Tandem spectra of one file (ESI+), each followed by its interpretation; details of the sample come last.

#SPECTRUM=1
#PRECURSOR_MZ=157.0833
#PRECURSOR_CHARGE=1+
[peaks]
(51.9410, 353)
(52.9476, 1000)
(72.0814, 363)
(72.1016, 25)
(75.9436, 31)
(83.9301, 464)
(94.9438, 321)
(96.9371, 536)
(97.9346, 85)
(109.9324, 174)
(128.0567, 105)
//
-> Likely inorganic or metal-containing ion.

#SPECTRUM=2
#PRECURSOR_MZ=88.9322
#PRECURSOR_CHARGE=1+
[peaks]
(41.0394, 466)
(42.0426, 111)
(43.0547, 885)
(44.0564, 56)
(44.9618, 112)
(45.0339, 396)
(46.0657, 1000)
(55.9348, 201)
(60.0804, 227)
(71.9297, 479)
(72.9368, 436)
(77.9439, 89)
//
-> Probably not a sample metabolite as such: iron adduct ion, FeHO2+.

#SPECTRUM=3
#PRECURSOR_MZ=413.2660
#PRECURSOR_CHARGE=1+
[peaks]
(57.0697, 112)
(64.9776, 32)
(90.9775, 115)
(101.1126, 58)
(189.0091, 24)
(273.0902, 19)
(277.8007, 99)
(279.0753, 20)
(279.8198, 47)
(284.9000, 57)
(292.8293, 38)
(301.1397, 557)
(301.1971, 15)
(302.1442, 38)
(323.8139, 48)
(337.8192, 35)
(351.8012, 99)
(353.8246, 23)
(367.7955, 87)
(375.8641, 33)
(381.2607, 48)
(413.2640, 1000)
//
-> Tentatively Diisooctyl phthalate, CC(C)CCCCCOC(=O)c1ccccc1C(=O)OCCCCCC(C)C or a related isomer (C24H38O4, [M+Na]+). Class: Benzene and substituted derivatives.
Possible structures for C24H38O4 [M+Na]+ (probability): Dioctyl Phthalate, CCCCCCCCOC(=O)c1ccccc1C(=O)OCCCCCCCC (0.19); Diisooctyl phthalate, CC(C)CCCCCOC(=O)c1ccccc1C(=O)OCCCCCC(C)C (0.09); other (0.72)
Peak formulas, by exact mass: 57.0697 = C4H9+; 301.1397 = C16H22NaO4+; 413.2640 = C24H38NaO4+ precursor

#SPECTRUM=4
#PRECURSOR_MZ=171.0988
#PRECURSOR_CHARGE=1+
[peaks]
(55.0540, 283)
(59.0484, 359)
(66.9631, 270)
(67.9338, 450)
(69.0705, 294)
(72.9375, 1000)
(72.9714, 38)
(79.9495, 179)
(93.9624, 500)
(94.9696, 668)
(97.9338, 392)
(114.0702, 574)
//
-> Low-mass fragments fit 59.0484 C3H7O+. No formula scored well. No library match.

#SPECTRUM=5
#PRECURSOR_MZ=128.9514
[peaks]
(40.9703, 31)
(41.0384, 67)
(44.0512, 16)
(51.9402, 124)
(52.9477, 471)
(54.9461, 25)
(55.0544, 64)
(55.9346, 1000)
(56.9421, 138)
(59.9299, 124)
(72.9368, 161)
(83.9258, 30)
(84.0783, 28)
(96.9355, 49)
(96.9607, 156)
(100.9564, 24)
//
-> Likely inorganic or metal-containing ion.

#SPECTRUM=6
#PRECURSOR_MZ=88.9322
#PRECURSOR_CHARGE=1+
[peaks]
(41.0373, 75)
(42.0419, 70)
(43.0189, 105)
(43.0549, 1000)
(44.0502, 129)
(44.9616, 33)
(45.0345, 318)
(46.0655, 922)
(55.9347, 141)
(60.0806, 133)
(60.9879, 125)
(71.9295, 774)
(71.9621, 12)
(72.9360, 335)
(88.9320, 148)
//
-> Probably not a sample metabolite as such: iron adduct ion, FeHO2+.

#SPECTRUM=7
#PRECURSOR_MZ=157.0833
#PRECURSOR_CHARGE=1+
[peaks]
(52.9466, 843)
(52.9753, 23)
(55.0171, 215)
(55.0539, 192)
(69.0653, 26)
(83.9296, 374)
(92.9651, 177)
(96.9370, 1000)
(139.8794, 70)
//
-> Likely inorganic or metal-containing ion.

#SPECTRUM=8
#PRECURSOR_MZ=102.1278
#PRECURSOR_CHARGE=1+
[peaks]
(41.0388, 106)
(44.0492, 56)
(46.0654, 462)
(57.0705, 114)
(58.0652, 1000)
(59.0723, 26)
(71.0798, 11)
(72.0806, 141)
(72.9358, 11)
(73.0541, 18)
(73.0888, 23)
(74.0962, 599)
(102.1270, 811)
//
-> [M+H]+ of C6H15N, probably Triethylamine, CCN(CC)CC. Class: Organonitrogen compounds.
Possible structures for C6H15N [M+H]+ (probability): Triethylamine, CCN(CC)CC (0.80); other (0.20)
Peak formulas, by exact mass: 41.0388 = C3H5+ (loss of C3H11N); 44.0492 = C2H6N+ (loss of C4H10); 46.0654 = C2H8N+ (loss of C4H8); 57.0705 = C4H9+ (loss of C2H7N); 58.0652 = C3H8N+ (loss of C3H8); 72.0806 = C4H10N+ (loss of C2H6); 74.0962 = C4H12N+ (loss of C2H4); 102.1270 = C6H16N+ precursor

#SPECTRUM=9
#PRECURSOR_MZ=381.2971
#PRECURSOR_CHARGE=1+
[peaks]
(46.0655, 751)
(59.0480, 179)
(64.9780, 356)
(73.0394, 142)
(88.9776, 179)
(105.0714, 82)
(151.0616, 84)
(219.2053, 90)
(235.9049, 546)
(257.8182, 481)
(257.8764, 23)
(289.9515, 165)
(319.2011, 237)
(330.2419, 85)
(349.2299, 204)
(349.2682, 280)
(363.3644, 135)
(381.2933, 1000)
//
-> Low-mass fragments fit 73.0394 C2H5N2O+, 46.0655 C2H8N+. No formula scored well. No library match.

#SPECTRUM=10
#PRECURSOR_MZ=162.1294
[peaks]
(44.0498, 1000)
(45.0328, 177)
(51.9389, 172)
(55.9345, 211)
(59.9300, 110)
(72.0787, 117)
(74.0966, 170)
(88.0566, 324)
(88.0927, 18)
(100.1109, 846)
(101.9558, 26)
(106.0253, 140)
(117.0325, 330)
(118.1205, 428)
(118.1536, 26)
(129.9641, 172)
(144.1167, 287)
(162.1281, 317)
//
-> Low-mass fragments fit 74.0966 C4H12N+, 44.0498 C2H6N+. No formula scored well. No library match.

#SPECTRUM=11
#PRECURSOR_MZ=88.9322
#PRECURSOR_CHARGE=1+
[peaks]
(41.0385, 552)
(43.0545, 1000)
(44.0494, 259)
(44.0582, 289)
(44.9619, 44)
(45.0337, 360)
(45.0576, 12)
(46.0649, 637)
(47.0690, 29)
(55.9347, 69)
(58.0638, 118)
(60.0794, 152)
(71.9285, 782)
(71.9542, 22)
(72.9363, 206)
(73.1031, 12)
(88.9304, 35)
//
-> Probably not a sample metabolite as such: iron adduct ion, FeHO2+.

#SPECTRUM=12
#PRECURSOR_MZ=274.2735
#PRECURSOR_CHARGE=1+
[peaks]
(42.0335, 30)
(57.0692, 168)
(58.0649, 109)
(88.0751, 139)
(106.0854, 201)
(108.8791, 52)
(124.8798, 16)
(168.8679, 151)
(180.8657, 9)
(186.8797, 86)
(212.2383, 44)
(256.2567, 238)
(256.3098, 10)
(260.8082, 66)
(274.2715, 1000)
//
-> Low-mass fragments fit 106.0854 C4H12NO2+, 88.0751 C4H10NO+, 58.0649 C3H8N+, 57.0692 C4H9+, 42.0335 C2H4N+. No formula scored well. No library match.

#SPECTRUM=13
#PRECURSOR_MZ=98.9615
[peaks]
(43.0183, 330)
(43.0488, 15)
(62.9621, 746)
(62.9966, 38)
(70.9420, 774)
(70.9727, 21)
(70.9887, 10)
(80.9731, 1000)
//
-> Likely inorganic or metal-containing ion.

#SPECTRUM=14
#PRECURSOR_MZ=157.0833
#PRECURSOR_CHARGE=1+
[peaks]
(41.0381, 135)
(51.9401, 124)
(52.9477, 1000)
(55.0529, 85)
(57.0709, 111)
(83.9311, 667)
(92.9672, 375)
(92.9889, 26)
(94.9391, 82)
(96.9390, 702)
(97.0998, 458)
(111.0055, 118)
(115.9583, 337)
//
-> Likely inorganic or metal-containing ion.

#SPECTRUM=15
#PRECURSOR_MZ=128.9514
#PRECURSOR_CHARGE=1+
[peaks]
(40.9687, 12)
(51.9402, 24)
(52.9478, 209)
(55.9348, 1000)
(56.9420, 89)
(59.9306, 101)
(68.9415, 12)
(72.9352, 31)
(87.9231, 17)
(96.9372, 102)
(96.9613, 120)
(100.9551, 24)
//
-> Likely inorganic or metal-containing ion.

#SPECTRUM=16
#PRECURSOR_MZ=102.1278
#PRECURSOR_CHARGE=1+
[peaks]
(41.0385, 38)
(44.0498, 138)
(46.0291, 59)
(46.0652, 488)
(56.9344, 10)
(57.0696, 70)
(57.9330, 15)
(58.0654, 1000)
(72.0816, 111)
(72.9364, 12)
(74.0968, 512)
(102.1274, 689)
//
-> [M+H]+ of C6H15N, probably Triethylamine, CCN(CC)CC. Class: Organonitrogen compounds.
Possible structures for C6H15N [M+H]+ (probability): Triethylamine, CCN(CC)CC (0.80); other (0.20)
Peak formulas, by exact mass: 44.0498 = C2H6N+ (loss of C4H10); 46.0652 = C2H8N+ (loss of C4H8); 57.0696 = C4H9+ (loss of C2H7N); 58.0654 = C3H8N+ (loss of C3H8); 72.0816 = C4H10N+ (loss of C2H6); 74.0968 = C4H12N+ (loss of C2H4); 102.1274 = C6H16N+ precursor

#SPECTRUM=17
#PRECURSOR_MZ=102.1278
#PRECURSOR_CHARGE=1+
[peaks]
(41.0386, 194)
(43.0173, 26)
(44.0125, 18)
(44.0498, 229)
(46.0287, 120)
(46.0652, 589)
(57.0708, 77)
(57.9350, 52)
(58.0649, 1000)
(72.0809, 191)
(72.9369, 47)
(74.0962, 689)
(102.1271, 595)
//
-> [M+H]+ of C6H15N, probably Triethylamine, CCN(CC)CC. Class: Organonitrogen compounds.
Possible structures for C6H15N [M+H]+ (probability): Triethylamine, CCN(CC)CC (0.80); other (0.20)
Peak formulas, by exact mass: 41.0386 = C3H5+ (loss of C3H11N); 44.0498 = C2H6N+ (loss of C4H10); 46.0652 = C2H8N+ (loss of C4H8); 58.0649 = C3H8N+ (loss of C3H8); 72.0809 = C4H10N+ (loss of C2H6); 74.0962 = C4H12N+ (loss of C2H4); 102.1271 = C6H16N+ precursor

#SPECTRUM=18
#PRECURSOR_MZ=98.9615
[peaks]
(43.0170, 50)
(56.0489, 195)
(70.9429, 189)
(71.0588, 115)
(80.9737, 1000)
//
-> Likely inorganic or metal-containing ion.

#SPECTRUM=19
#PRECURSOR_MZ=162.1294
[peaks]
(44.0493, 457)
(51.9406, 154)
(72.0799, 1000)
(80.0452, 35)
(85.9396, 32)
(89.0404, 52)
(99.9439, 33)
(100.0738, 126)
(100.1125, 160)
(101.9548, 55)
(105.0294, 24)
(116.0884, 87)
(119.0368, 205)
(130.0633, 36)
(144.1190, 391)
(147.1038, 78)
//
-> Mass differences fit H2O to 144.1190. Low-mass fragments fit 72.0799 C4H10N+, 44.0493 C2H6N+. No formula scored well. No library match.

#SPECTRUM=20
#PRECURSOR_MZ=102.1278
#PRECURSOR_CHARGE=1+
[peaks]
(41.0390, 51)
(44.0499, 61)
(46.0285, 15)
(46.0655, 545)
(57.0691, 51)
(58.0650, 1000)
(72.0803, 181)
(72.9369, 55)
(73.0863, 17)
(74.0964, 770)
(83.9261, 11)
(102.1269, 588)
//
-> [M+H]+ of C6H15N, probably Triethylamine, CCN(CC)CC. Class: Organonitrogen compounds.
Possible structures for C6H15N [M+H]+ (probability): Triethylamine, CCN(CC)CC (0.80); other (0.20)
Peak formulas, by exact mass: 41.0390 = C3H5+ (loss of C3H11N); 44.0499 = C2H6N+ (loss of C4H10); 46.0655 = C2H8N+ (loss of C4H8); 57.0691 = C4H9+ (loss of C2H7N); 58.0650 = C3H8N+ (loss of C3H8); 72.0803 = C4H10N+ (loss of C2H6); 74.0964 = C4H12N+ (loss of C2H4); 102.1269 = C6H16N+ precursor

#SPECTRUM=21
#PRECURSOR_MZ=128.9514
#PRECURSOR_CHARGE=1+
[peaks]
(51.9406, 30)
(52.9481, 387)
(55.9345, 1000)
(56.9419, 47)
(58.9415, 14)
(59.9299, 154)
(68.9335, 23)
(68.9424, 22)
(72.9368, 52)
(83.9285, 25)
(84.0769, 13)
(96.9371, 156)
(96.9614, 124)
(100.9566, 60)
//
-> Likely inorganic or metal-containing ion.

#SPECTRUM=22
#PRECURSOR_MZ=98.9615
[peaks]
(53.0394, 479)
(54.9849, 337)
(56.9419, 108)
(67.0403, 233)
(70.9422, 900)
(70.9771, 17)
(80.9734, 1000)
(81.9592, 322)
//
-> Likely inorganic or metal-containing ion.

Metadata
Organism or sample type: Homo sapiens
Instrument: 6545 Q-TOF LC/MS
Project: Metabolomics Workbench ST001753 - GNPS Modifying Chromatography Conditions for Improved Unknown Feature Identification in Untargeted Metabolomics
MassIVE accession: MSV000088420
